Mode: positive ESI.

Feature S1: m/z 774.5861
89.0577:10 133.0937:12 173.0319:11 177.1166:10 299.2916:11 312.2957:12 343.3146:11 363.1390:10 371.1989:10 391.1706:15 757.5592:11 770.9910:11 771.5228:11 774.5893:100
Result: Best ion formula, uncertain: C39H84NO13+. This scan alone may not settle the call. tR 444 s.

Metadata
Species: Homo sapiens
Acquired on: maXis
Preparation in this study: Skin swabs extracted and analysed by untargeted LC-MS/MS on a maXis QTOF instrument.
Material: skin swab
Clinical group: psoriasis
Project: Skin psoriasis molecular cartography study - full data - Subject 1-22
